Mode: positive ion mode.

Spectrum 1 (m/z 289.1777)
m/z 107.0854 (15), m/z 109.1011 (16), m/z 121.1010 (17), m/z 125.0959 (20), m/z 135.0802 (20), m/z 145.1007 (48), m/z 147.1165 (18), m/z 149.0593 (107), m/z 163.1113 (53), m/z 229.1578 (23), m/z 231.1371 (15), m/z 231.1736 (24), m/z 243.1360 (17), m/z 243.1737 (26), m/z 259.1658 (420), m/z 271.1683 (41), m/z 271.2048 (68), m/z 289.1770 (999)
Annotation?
Tentative composition C18H25O3+. This scan alone may not settle the call. Observed at 10.3 min.

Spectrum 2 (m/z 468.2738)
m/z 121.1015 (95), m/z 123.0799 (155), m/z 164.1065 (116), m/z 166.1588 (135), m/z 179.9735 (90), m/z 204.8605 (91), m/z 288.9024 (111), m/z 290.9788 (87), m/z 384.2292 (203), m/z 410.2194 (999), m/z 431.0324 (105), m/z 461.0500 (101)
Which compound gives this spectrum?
Low-mass fragments fit 166.1588 C11H20N+, 121.1015 C9H13+. Observed at 10.2 min.

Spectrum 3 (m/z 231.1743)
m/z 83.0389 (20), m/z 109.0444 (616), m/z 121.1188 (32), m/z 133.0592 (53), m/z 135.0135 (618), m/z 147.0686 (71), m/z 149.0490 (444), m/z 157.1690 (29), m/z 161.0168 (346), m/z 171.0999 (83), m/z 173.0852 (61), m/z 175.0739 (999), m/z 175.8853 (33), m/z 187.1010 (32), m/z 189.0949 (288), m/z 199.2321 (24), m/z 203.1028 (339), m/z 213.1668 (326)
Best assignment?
Composition C16H23O+; not identified further. This scan alone may not settle the call. Much of the strong signal is not assigned to this ion. Observed at 10.3 min.

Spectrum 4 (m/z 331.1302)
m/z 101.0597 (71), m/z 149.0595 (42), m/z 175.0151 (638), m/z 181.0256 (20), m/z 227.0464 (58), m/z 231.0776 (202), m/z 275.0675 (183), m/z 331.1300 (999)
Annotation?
Tentative composition C15H24O6P+. Observed at 10.7 min.
Possible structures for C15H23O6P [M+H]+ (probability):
- CCCCOP(=O)(OCC1(CO)COC1)Oc1ccccc1 (in silico) 15%
- other 85%
Assigned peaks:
- m/z 331.1300 C15H24O6P+ (precursor)
- m/z 275.0675 C11H16O6P+ loss of C4H8
- m/z 231.0776 C10H16O4P+
- m/z 227.0464 C10H12O4P+
- m/z 175.0151 C6H8O4P+
- m/z 149.0595 C9H9O2+
- m/z 101.0597 C5H9O2+

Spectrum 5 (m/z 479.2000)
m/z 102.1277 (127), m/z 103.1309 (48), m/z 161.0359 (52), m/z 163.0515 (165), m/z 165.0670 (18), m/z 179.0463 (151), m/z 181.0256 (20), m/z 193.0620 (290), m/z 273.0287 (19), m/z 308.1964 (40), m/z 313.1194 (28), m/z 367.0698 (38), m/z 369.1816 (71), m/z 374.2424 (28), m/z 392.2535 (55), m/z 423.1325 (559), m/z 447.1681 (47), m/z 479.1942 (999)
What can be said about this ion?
Tentative composition C21H37O8P2+. Observed at 10.6 min.
Assigned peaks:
- m/z 479.1942 C21H37O8P2+ (precursor)
- m/z 447.1681 C20H33O7P2+ loss of CH4O
- m/z 423.1325 C17H29O8P2+ loss of C4H8
- m/z 369.1816 C19H30O5P+
- m/z 367.0698 C13H21O8P2+
- m/z 313.1194 C15H22O5P+
- m/z 193.0620 C7H14O4P+
- m/z 179.0463 C6H12O4P+
- m/z 163.0515 C6H12O3P+
- m/z 161.0359 C6H10O3P+

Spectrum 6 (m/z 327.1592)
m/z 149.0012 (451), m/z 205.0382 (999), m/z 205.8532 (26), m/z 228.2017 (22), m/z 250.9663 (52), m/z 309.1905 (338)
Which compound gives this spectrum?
Composition C20H23O4+; not identified further. This scan alone may not settle the call. Much of the strong signal is not assigned to this ion. Observed at 10.6 min.

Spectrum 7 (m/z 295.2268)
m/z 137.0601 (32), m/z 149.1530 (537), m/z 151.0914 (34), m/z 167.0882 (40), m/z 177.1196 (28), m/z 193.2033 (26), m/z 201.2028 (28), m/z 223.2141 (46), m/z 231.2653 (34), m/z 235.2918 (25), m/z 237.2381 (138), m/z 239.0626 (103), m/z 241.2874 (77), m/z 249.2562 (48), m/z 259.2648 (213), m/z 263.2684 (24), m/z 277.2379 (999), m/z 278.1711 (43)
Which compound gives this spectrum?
Composition C18H31O3+; not identified further. This scan alone may not settle the call. Much of the strong signal is not assigned to this ion. Observed at 10.5 min.

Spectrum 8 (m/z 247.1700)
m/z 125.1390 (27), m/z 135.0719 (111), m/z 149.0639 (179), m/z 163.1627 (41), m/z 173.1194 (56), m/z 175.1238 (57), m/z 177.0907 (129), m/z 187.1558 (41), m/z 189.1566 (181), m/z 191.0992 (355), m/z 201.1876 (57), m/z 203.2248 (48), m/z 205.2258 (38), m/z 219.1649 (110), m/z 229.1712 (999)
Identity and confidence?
Composition C16H23O2+; not identified further. This scan alone may not settle the call. Much of the strong signal is not assigned to this ion. Observed at 10.6 min.

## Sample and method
Species: Homo sapiens
Acquired on: LTQ Orbitrap Velos
Method: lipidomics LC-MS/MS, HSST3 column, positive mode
Time: 36 h
Material: primary lung fibroblasts
Treatment: icMERS-CoV infection
Project: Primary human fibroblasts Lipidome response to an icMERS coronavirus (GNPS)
